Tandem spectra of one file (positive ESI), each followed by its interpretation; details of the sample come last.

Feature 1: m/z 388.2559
89.061|0.06 = C4H9O2+ (*CCOCCO)
133.086|0.12 = C6H13O3+ (*CCOCCOCCO)
177.113|0.11 = C8H17O4+ (*CCOCCOCCOCCO)
323.250|0.03
327.199|0.03
341.263|0.10
353.214|0.02
371.228|1.00 = C16H35O9+ (NH3 lost)
372.232|0.17
373.234|0.02
388.253|0.33 = C16H38NO9+ precursor
ID: Likely Octaethylene glycol, OCCOCCOCCOCCOCCOCCOCCOCCO (C16H34O9, [M+NH4]+). Confidence 0.88. Retention 2.5 min.
Candidates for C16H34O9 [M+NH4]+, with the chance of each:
Octaethylene glycol, OCCOCCOCCOCCOCCOCCOCCOCCO: 88%
something else: 12%

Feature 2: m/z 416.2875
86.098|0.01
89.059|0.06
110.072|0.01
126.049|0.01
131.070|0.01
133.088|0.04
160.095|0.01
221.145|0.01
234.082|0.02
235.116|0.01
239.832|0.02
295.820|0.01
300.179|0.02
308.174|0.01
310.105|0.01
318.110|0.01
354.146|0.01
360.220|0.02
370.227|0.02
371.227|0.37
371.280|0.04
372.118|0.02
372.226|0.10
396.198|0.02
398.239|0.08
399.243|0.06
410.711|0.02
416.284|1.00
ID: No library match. No formula scored well. Precursor loses C2H7N to 371.227. Small ions: 89.059 C4H9O2+. Commonly read as 89.059 (polyethylene glycol unit), though other structures fit. Retention 2.5 min.

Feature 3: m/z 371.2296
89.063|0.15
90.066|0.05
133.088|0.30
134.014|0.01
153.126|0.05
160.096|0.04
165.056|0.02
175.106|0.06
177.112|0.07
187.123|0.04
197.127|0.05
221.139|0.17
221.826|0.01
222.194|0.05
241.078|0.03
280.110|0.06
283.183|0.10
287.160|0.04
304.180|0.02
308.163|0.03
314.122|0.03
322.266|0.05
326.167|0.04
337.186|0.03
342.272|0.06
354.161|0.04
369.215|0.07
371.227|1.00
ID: Tentative composition C16H35O9+. Retention 2.5 min.

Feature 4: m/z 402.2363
103.040|0.28 = C4H7O3+
104.046|0.11
133.086|0.28
155.078|0.10 = C5H12N2NaO2+
175.120|0.06 = C9H16N2Na+
177.116|0.17
186.082|0.09
191.087|0.10 = C15H11+
207.115|0.07
211.069|0.08
221.144|0.06
225.040|0.06
228.121|0.10
243.136|0.07
284.120|0.06
303.146|0.08
311.207|0.08
339.205|0.07 = C19H28N2NaO2+ (CH5NO2 lost)
341.200|0.09
342.154|0.09
360.059|0.07
375.101|0.04
380.941|0.13
385.206|1.00 = C20H30N2NaO4+ (NH3 lost)
386.202|0.11 = C19H29N3NaO4+ (CH4 lost)
400.185|0.04
400.251|0.08
402.233|0.53 = C20H33N3NaO4+ precursor
ID: Tentative composition C20H33N3NaO4+. Confidence 0.69. Retention 2.5 min.

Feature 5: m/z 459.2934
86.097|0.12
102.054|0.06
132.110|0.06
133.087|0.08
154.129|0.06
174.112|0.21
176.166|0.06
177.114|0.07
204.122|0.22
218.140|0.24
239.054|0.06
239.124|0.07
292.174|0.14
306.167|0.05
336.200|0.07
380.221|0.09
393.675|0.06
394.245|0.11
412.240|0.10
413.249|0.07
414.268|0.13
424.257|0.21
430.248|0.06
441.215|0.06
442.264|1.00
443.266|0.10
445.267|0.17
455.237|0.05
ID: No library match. Tentative formulas, best first: C25H39N4O4+ (score 0.25, explains 88%); C23H40N4NaO4+ (score 0.09, explains 88%). Precursor loses NH3 to 442.264, H2O + NH3 to 424.257, CH3NO to 414.268. Small ions: 102.054 C4H8NO2+, 86.097 C5H12N+. Retention 2.5 min.

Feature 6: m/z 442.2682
86.085|0.10
86.095|0.12 = C5H12N+
133.086|0.13 = C6H13O3+
152.055|0.09 = C4H10NO5+
160.098|0.37 = C7H14NO3+
178.062|0.11
201.127|0.09 = C14H17O+
204.121|0.26 = C9H18NO4+
204.155|0.09
212.179|0.13
228.113|0.09
233.095|0.09 = C17H13O+
240.145|0.09 = C9H22NO6+
248.155|0.15
260.140|0.08
262.127|0.11
292.174|0.10 = C13H26NO6+
332.162|0.10
336.198|0.32 = C15H30NO7+
337.199|0.10
343.061|0.10
398.236|0.69 = C17H36NO9+ (C2H4O lost)
399.242|0.21
414.285|0.09
415.281|0.11
439.467|0.13
440.453|0.11
442.268|1.00 = C19H40NO10+ precursor
ID: Tentative composition C19H40NO10+. A better scan would help confirm this. Confidence 0.72. Retention 2.5 min.
Candidates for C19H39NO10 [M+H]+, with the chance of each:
O=CN(CCOCCOCCOCCO)CCOCCOCCOCCOCCO (in silico): 12%
something else: 88%

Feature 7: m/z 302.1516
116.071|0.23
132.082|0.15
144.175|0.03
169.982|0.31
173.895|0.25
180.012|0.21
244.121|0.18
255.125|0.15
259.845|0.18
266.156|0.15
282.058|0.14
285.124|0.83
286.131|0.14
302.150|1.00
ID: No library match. No formula scored well. Precursor loses NH3 to 285.124. Small ions: 116.071 C5H10NO2+. Retention 2.5 min.

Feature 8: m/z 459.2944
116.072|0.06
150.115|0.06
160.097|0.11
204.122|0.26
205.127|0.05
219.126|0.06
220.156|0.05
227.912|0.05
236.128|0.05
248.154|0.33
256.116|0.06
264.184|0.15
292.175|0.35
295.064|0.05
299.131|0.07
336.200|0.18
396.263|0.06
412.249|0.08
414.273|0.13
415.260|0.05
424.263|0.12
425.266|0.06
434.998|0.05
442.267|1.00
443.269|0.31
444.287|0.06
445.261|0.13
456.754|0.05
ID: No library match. Tentative formulas, best first: C25H39N4O4+ (score 0.32, explains 92%). Precursor loses NH3 to 442.267, CH3NO to 414.273. Small ions: 116.072 C5H10NO2+. Retention 2.5 min.

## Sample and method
Sample origin: Homo sapiens
Acquired on: maXis
Preparation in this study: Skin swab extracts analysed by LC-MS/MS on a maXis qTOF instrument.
Material: skin swab extract
Dataset: skin swabs
